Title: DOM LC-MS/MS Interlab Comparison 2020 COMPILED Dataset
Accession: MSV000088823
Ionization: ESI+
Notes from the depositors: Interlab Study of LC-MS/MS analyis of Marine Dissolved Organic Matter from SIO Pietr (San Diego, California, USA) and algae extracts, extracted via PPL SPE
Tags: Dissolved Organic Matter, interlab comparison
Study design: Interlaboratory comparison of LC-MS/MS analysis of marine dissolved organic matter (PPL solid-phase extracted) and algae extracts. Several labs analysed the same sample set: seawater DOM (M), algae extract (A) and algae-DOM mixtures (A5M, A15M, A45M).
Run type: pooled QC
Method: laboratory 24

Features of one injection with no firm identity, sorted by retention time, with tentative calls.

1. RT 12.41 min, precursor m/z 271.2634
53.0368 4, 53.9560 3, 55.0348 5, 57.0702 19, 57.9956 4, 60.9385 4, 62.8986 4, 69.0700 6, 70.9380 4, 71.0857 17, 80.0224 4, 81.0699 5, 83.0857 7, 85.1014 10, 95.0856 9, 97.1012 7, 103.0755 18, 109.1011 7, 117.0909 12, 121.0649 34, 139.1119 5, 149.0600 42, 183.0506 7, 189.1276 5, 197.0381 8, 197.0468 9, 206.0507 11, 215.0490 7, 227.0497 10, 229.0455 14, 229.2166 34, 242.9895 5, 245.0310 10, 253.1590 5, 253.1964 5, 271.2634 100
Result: Ion C17H35O2+, likely [M+H]+ of C17H34O2; structure open.

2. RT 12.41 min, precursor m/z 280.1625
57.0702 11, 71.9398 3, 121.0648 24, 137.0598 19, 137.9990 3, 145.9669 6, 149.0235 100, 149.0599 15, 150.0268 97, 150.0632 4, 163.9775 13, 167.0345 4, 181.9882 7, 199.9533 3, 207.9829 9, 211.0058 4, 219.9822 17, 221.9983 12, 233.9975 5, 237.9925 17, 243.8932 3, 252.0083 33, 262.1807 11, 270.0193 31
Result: The ion is C16H23O4+. What was isolated is the M+1 isotope of that ion.

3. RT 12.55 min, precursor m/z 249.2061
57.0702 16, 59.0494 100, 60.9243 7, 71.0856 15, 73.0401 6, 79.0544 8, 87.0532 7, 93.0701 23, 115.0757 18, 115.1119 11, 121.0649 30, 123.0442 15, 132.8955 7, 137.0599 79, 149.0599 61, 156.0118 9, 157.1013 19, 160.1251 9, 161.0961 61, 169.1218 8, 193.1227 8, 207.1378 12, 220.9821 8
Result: Ion C13H29O4+, likely [M+H]+ of C13H28O4; structure open.

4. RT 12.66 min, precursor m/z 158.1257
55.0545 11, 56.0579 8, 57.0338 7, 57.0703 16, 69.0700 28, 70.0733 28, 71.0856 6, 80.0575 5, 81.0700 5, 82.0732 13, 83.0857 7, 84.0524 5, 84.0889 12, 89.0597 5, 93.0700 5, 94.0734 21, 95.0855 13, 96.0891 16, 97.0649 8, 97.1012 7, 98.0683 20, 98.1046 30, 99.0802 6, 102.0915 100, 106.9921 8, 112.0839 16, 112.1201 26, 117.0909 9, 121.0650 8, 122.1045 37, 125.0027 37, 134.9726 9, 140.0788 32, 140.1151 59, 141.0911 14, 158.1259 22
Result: The ion is C9H17O2+. What was isolated is the M+1 isotope of that ion.

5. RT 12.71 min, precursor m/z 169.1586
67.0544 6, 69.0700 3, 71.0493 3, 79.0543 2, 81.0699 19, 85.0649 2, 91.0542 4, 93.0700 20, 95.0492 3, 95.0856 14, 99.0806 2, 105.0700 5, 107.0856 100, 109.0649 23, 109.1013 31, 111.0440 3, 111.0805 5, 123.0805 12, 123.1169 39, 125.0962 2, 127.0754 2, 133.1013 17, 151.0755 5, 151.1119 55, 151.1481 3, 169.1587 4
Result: Ion C11H21O+, likely [M+H]+ of C11H20O; structure open.
Structure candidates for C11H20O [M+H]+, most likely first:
  4,8-Dimethylnona-3,7-dien-2-ol, CC(C)=CCCC(C)=CC(C)O 0.05
  5,7-dimethylnon-5-en-2-one, CCC(C)C=C(C)CCC(C)=O 0.05
  6,8-dimethylnon-5-en-2-one, CC(=O)CCC=C(C)CC(C)C 0.05
  5-methyldec-5-en-2-one, CCCCC=C(C)CCC(C)=O 0.05
  none of these 0.80
Annotated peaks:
  67.0544 C5H7+
  81.0699 C6H9+ (loss of C5H12O)
  95.0856 C7H11+ (loss of C4H10O)
  107.0856 C8H11+ (loss of C3H10O)
  109.1013 C8H13+ (loss of C3H8O)
  111.0805 C7H11O+ (loss of C4H10)
  123.1169 C9H15+ (loss of C2H6O)
  169.1587 C11H21O+ (precursor)

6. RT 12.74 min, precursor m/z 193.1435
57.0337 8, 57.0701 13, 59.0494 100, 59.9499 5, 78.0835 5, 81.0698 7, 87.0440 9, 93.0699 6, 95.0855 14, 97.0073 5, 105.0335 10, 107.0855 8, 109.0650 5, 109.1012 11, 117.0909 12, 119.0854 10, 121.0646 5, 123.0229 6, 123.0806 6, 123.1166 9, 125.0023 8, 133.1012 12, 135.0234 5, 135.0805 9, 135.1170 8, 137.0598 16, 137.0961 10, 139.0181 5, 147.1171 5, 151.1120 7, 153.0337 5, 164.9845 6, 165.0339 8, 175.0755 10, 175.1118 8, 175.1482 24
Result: Ion C9H21O4+, likely [M+H]+ of C9H20O4; structure open. Class: Organooxygen compounds.
Structure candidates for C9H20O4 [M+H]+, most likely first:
  2-[2-(2-hydroxypropoxy)propoxy]propan-1-ol, CC(O)COC(C)COC(C)CO 0.38
  2-[2-(3-hydroxypropoxy)propoxy]propan-1-ol, CC(CO)OCC(C)OCCCO 0.04
  none of these 0.58
Annotated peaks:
  57.0337 C3H5O+
  57.0701 C4H9+
  59.0494 C3H7O+
  81.0698 C6H9+
  87.0440 C4H7O2+
  93.0699 C7H9+
  95.0855 C7H11+ (loss of C2H10O4)
  107.0855 C8H11+ (loss of CH10O4)
  109.0650 C7H9O+ (loss of C2H12O3)
  109.1012 C8H13+ (loss of CH8O4)
  117.0909 C6H13O2+ (loss of C3H8O2)
  123.0806 C8H11O+ (loss of CH10O3)

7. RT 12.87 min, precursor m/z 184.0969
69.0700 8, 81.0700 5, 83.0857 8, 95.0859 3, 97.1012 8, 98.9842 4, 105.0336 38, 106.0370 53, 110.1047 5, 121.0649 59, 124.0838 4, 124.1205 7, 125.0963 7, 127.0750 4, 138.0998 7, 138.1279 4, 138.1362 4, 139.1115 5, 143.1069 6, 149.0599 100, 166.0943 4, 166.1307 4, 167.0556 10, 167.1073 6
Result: Ion C9H14NO3+, likely [M+NH4]+ of C9H10O3; structure open.
Annotated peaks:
  69.0700 C5H9+
  81.0700 C6H9+
  83.0857 C6H11+
  97.1012 C7H13+ (loss of C2HNO3)
  105.0336 C7H5O+ (loss of C2H9NO2)
  121.0649 C8H9O+ (loss of CH5NO2)
  125.0963 C8H13O+ (loss of CHNO2)
  149.0599 C9H9O2+ (loss of H2O + NH3)

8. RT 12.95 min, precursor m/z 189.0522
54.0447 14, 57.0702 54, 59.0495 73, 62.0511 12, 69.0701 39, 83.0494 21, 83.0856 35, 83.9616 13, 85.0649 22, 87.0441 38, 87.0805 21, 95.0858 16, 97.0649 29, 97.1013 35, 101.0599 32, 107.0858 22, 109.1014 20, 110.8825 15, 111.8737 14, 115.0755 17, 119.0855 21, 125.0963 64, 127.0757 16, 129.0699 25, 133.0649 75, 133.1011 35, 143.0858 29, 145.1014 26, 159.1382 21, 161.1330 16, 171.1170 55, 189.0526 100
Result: The ion is C9H10NaO3+. This ion alone may not settle the call.

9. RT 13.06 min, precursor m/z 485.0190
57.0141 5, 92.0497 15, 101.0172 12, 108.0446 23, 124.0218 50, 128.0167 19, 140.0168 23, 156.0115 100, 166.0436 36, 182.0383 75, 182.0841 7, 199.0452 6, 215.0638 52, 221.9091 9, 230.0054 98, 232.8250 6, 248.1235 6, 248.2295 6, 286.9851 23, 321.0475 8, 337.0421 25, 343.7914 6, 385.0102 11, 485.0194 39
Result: Fragments with one fitting formula: 108.0446 C6H6NO+, 92.0497 C6H6N+.

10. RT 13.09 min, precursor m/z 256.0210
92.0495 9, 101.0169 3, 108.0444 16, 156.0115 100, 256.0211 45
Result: Tentatively Sulfathiazole, Nc1ccc(S(=O)(=O)Nc2nccs2)cc1 (C9H9N3O2S2, [M+H]+). Class: Benzene and substituted derivatives.
Structure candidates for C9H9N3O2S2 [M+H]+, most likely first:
  Sulfathiazole, Nc1ccc(S(=O)(=O)Nc2nccs2)cc1 0.68
  none of these 0.32
Annotated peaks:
  92.0495 C6H6N+
  108.0444 C6H6NO+
  156.0115 C6H6NO2S+
  256.0211 C9H10N3O2S2+ (precursor)

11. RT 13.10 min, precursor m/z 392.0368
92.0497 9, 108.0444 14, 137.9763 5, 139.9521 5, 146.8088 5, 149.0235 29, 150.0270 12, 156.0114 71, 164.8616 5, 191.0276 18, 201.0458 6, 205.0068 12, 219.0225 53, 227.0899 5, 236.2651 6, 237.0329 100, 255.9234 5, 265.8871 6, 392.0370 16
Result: Formula candidates: C16H14N3O5S2+ (74% of fragment height). The first would be C16H13N3O5S2 as [M+H]+. Under C16H14N3O5S2+: fragments: 237.0329 C10H9N2O3S+, 219.0225 C10H7N2O2S+, 205.0068 C9H5N2O2S+, 191.0276 C9H7N2OS+, 156.0114 C6H6NO2S+, 149.0235 C8H5O3+, 137.9763 C4N3OS+, 108.0444 C6H6NO+, 92.0497 C6H6N+.

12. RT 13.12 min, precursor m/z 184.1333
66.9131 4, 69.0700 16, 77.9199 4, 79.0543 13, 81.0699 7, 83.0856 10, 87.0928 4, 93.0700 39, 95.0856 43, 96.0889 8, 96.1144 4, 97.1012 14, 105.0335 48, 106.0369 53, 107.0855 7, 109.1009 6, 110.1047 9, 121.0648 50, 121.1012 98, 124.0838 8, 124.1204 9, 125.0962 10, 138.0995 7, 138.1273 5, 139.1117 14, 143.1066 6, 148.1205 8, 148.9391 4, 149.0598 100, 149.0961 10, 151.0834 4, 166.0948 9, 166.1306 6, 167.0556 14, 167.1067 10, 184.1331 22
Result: The ion is C10H18NO2+.
Annotated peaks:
  69.0700 C5H9+
  79.0543 C6H7+
  81.0699 C6H9+
  83.0856 C6H11+
  93.0700 C7H9+ (loss of C3H9NO2)
  95.0856 C7H11+ (loss of C3H7NO2)
  97.1012 C7H13+ (loss of C3H5NO2)
  107.0855 C8H11+ (loss of C2H7NO2)
  109.1009 C8H13+ (loss of C2H5NO2)
  121.0648 C8H9O+ (loss of C2H9NO)
  121.1012 C9H13+ (loss of CH5NO2)
  125.0962 C8H13O+ (loss of C2H5NO)
  138.1273 C9H16N+ (loss of CH2O2)
  139.1117 C9H15O+ (loss of CH3NO)
  143.1066 C8H15O2+ (loss of C2H3N)
  149.0961 C10H13O+ (loss of H2O + NH3)
  167.1067 C10H15O2+ (loss of NH3)
  184.1331 C10H18NO2+ (precursor)

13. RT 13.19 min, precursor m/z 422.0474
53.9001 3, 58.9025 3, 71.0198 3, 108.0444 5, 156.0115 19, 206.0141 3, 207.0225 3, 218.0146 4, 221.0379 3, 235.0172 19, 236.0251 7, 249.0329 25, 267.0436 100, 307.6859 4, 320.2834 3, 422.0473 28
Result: Tentative composition C17H16N3O6S2+.
Annotated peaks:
  108.0444 C6H6NO+
  156.0115 C6H6NO2S+
  235.0172 C10H7N2O3S+
  249.0329 C11H9N2O3S+
  267.0436 C11H11N2O4S+
  422.0473 C17H16N3O6S2+ (precursor)

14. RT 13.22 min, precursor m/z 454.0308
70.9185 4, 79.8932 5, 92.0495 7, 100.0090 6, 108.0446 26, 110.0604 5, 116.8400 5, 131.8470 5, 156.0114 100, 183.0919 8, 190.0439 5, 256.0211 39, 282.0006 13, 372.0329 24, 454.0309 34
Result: Fragments with one fitting formula: 110.0604 C6H8NO+, 108.0446 C6H6NO+, 92.0495 C6H6N+.

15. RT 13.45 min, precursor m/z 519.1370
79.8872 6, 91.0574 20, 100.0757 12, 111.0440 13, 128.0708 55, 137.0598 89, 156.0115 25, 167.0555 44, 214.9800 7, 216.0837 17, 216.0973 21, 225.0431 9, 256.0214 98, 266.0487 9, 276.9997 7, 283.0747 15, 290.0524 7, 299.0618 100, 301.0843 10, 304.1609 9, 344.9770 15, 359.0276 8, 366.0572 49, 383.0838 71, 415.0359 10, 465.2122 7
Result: Fragments with one fitting formula: 137.0598 C8H9O2+, 128.0708 C6H10NO2+, 111.0440 C6H7O2+, 100.0757 C5H10NO+.

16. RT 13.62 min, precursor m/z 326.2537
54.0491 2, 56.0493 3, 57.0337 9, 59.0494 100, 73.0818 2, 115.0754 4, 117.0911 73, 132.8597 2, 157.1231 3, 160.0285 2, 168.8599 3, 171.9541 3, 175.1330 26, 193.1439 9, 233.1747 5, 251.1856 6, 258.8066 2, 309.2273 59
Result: Tentatively PPG (5), CC(O)COC(C)COC(C)COC(C)COC(C)CO (C15H32O6, [M+NH4]+). Class: Organooxygen compounds.
Structure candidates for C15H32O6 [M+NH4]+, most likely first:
  PPG (5), CC(O)COC(C)COC(C)COC(C)COC(C)CO 0.69
  OCCCOCCCOCCCOCCCOCCCO 0.09
  CC(O)COCC(C)OC(C)COCC(C)OC(C)CO 0.03
  none of these 0.19
Annotated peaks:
  57.0337 C3H5O+
  59.0494 C3H7O+
  115.0754 C6H11O2+
  117.0911 C6H13O2+
  175.1330 C9H19O3+
  193.1439 C9H21O4+
  233.1747 C12H25O4+ (loss of C3H11NO2)
  251.1856 C12H27O5+ (loss of C3H9NO)
  309.2273 C15H33O6+ (loss of NH3)
